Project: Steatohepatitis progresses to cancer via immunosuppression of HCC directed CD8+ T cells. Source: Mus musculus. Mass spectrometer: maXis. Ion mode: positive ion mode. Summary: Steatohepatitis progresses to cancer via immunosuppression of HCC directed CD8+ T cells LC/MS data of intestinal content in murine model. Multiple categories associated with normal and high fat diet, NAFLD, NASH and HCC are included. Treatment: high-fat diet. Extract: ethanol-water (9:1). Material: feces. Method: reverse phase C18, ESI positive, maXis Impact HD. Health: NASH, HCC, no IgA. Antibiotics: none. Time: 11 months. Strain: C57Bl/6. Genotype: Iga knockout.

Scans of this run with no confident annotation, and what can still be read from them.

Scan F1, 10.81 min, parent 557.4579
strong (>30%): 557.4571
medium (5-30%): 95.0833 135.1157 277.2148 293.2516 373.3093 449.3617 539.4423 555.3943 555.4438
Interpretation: Ion formula probably C36H61O4+. A better scan would help confirm this.

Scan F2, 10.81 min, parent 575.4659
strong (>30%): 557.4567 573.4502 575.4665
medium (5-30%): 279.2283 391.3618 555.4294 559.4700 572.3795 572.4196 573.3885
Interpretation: Ion formula probably C36H63O5+.

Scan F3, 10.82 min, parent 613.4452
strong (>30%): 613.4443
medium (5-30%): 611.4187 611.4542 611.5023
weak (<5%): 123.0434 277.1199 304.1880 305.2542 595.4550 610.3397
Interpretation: Ion formula probably C38H61O6+. A better scan would help confirm this.

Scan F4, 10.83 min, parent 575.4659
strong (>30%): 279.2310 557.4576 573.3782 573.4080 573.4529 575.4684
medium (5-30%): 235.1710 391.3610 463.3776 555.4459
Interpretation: Ion formula probably C36H63O5+.

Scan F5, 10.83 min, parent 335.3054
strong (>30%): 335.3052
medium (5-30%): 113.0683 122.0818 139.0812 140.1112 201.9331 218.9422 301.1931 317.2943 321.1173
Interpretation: Ion formula probably C21H39N2O+. A better scan would help confirm this.

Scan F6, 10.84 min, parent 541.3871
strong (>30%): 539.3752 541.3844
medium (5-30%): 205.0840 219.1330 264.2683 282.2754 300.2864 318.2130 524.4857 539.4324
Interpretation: Ion formula probably C34H53O5+. A better scan would help confirm this.

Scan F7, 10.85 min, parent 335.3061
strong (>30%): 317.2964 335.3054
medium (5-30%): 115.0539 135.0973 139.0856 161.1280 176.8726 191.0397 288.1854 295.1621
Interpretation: Ion formula probably C21H39N2O+. A better scan would help confirm this.

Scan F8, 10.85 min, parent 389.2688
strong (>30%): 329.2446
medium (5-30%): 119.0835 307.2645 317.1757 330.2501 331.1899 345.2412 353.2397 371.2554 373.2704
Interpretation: Likely formula C24H36O4 ([M+H]+, ion C24H37O4+). (p = 0.70).
Peak assignments: 329.2446 = C22H33O2+; 331.1899 = C20H27O4+; 345.2412 = C22H33O3+; 371.2554 = C24H35O3+
